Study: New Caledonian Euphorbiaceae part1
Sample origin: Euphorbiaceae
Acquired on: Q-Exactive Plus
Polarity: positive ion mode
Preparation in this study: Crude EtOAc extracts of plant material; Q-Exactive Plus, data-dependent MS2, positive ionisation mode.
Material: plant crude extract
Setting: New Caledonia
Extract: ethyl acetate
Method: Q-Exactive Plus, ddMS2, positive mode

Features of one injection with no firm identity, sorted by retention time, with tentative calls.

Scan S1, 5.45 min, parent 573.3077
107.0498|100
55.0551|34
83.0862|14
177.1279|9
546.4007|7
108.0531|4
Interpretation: By mass alone: 107.0498 C7H7O+, 83.0862 C6H11+. No confident formula. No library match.

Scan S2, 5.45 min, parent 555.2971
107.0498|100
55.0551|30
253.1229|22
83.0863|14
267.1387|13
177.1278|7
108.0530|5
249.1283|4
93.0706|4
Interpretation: By mass alone: 107.0498 C7H7O+, 83.0863 C6H11+. No confident formula. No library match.

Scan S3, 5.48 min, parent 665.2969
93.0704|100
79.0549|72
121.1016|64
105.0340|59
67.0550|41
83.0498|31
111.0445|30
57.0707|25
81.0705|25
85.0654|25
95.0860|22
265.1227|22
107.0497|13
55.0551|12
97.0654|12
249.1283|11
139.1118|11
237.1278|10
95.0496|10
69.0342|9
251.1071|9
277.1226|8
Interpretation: By mass alone: 139.1118 C9H15O+, 111.0445 C6H7O2+, 107.0497 C7H7O+, 97.0654 C6H9O+, 95.0860 C7H11+, 95.0496 C6H7O+, 93.0704 C7H9+, 85.0654 C5H9O+, 83.0498 C5H7O+, 81.0705 C6H9+, 79.0549 C6H7+, 69.0342 C4H5O+, 67.0550 C5H7+. No confident formula. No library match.

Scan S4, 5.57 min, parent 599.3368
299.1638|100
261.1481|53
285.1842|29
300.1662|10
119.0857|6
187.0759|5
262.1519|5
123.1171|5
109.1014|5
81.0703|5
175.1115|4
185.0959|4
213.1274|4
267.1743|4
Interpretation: By mass alone: 119.0857 C9H11+. No confident formula. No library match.

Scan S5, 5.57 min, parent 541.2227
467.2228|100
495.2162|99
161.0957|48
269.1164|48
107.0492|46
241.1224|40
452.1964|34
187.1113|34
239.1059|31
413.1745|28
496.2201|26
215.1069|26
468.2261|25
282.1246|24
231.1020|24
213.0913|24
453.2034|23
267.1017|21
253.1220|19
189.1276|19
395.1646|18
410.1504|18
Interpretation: By mass alone: 107.0492 C7H7O+. No confident formula. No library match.

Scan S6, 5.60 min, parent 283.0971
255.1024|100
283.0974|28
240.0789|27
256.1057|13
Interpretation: No confident formula. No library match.

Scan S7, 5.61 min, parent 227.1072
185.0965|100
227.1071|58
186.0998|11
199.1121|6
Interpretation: No confident formula. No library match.

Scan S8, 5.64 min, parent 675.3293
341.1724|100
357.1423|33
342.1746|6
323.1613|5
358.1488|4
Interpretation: No confident formula. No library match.

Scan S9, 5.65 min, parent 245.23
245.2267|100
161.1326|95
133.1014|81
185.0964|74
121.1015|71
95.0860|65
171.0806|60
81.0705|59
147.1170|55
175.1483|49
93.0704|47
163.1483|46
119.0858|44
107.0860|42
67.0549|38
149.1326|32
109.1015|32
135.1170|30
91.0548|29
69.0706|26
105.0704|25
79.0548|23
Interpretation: No confident formula. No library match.

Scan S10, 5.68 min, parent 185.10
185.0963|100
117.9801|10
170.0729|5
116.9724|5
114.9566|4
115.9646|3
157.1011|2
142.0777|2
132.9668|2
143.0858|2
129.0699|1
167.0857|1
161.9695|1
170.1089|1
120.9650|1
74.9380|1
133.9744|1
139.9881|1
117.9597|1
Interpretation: No confident formula. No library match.

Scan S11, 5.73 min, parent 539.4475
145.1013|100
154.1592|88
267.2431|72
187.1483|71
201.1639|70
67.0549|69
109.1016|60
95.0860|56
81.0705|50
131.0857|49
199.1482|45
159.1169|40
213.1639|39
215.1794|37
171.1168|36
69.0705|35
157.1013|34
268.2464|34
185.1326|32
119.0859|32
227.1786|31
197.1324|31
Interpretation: By mass alone: 171.1168 C13H15+, 159.1169 C12H15+, 157.1013 C12H13+, 154.1592 C10H20N+, 145.1013 C11H13+, 131.0857 C10H11+, 119.0859 C9H11+, 109.1016 C8H13+, 95.0860 C7H11+, 81.0705 C6H9+, 69.0705 C5H9+, 67.0549 C5H7+. No confident formula. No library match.

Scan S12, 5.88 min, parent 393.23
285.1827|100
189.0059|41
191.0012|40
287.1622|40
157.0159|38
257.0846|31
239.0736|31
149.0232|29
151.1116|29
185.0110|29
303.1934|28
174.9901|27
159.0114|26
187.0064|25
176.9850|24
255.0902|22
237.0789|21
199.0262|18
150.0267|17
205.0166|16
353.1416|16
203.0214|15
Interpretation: No confident formula. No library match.

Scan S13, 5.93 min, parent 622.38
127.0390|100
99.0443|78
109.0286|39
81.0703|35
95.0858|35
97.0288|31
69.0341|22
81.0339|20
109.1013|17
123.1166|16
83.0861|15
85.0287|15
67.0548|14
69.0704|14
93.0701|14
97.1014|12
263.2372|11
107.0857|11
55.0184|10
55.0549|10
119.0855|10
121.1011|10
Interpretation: By mass alone: 127.0390 C6H7O3+, 123.1166 C9H15+, 119.0855 C9H11+, 109.1013 C8H13+, 109.0286 C6H5O2+, 107.0857 C8H11+, 99.0443 C5H7O2+, 97.1014 C7H13+, 97.0288 C5H5O2+, 95.0858 C7H11+, 93.0701 C7H9+, 85.0287 C4H5O2+, 83.0861 C6H11+, 81.0703 C6H9+, 81.0339 C5H5O+, 69.0704 C5H9+, 69.0341 C4H5O+, 67.0548 C5H7+, 55.0549 C4H7+, 55.0184 C3H3O+. No confident formula. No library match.

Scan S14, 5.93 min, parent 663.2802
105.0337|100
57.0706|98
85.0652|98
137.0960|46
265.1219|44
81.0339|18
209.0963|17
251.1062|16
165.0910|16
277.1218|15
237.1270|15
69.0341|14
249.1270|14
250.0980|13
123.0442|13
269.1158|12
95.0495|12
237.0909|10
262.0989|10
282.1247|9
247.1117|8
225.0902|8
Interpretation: By mass alone: 123.0442 C7H7O2+, 95.0495 C6H7O+, 85.0652 C5H9O+, 81.0339 C5H5O+, 69.0341 C4H5O+, 57.0706 C4H9+. No confident formula. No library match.

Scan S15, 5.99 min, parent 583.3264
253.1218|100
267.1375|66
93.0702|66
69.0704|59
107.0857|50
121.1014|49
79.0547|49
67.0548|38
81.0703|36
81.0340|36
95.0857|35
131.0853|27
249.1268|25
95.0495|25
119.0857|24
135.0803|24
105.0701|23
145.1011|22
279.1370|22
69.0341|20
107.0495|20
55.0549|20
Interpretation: By mass alone: 145.1011 C11H13+, 131.0853 C10H11+, 119.0857 C9H11+, 107.0857 C8H11+, 107.0495 C7H7O+, 105.0701 C8H9+, 95.0857 C7H11+, 95.0495 C6H7O+, 93.0702 C7H9+, 81.0703 C6H9+, 81.0340 C5H5O+, 79.0547 C6H7+, 69.0704 C5H9+, 69.0341 C4H5O+, 67.0548 C5H7+, 55.0549 C4H7+. No confident formula. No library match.

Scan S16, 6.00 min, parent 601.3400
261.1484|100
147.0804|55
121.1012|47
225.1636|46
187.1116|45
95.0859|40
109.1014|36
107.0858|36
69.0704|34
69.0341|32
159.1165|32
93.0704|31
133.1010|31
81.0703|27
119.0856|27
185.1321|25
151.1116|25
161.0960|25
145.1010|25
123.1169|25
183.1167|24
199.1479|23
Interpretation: By mass alone: 159.1165 C12H15+, 145.1010 C11H13+, 123.1169 C9H15+, 119.0856 C9H11+, 109.1014 C8H13+, 107.0858 C8H11+, 95.0859 C7H11+, 93.0704 C7H9+, 81.0703 C6H9+, 69.0704 C5H9+, 69.0341 C4H5O+. No confident formula. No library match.

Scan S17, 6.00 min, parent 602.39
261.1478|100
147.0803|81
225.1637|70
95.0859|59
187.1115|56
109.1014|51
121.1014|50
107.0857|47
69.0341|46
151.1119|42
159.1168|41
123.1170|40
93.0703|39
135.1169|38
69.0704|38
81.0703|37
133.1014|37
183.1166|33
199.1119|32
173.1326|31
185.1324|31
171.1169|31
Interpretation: By mass alone: 173.1326 C13H17+, 171.1169 C13H15+, 159.1168 C12H15+, 151.1119 C10H15O+, 123.1170 C9H15+, 109.1014 C8H13+, 107.0857 C8H11+, 95.0859 C7H11+, 93.0703 C7H9+, 81.0703 C6H9+, 69.0704 C5H9+, 69.0341 C4H5O+. No confident formula. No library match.

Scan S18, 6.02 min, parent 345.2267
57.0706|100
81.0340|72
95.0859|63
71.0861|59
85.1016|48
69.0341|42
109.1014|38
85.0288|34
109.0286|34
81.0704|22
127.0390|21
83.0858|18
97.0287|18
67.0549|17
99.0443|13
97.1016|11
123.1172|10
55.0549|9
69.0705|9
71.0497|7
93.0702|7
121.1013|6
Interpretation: By mass alone: 127.0390 C6H7O3+, 123.1172 C9H15+, 109.1014 C8H13+, 109.0286 C6H5O2+, 99.0443 C5H7O2+, 97.1016 C7H13+, 97.0287 C5H5O2+, 95.0859 C7H11+, 93.0702 C7H9+, 85.1016 C6H13+, 85.0288 C4H5O2+, 83.0858 C6H11+, 81.0704 C6H9+, 81.0340 C5H5O+, 71.0861 C5H11+, 71.0497 C4H7O+, 69.0705 C5H9+, 69.0341 C4H5O+, 67.0549 C5H7+, 57.0706 C4H9+, 55.0549 C4H7+. No confident formula. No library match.

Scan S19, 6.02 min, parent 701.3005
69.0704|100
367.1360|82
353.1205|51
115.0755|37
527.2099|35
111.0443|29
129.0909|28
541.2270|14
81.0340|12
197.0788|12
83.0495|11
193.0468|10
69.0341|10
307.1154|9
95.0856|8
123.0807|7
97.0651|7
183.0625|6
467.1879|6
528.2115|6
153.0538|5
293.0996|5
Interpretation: By mass alone: 123.0807 C8H11O+, 115.0755 C6H11O2+, 111.0443 C6H7O2+, 97.0651 C6H9O+, 95.0856 C7H11+, 83.0495 C5H7O+, 81.0340 C5H5O+, 69.0704 C5H9+, 69.0341 C4H5O+. No confident formula. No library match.

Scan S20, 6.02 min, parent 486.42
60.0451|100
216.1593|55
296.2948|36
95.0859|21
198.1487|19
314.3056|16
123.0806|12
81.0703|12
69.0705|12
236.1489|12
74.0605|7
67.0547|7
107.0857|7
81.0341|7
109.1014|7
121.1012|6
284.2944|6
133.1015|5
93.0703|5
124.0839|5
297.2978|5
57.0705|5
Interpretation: By mass alone: 123.0806 C8H11O+, 109.1014 C8H13+, 107.0857 C8H11+, 95.0859 C7H11+, 93.0703 C7H9+, 81.0703 C6H9+, 81.0341 C5H5O+, 74.0605 C3H8NO+, 69.0705 C5H9+, 67.0547 C5H7+, 60.0451 C2H6NO+. No confident formula. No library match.

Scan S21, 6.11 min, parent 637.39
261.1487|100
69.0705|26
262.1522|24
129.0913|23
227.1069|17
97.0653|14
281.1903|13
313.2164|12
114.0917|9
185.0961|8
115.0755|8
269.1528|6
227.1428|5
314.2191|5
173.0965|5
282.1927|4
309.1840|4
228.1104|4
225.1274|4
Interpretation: By mass alone: 129.0913 C7H13O2+, 115.0755 C6H11O2+, 114.0917 C6H12NO+, 97.0653 C6H9O+, 69.0705 C5H9+. No confident formula. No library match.

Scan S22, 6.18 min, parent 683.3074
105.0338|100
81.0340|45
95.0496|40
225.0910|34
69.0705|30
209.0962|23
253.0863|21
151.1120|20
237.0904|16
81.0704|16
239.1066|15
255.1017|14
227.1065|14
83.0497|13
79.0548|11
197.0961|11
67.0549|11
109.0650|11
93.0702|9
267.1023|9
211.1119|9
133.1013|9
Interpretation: By mass alone: 151.1120 C10H15O+, 109.0650 C7H9O+, 95.0496 C6H7O+, 93.0702 C7H9+, 83.0497 C5H7O+, 81.0704 C6H9+, 81.0340 C5H5O+, 79.0548 C6H7+, 69.0705 C5H9+, 67.0549 C5H7+. No confident formula. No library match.
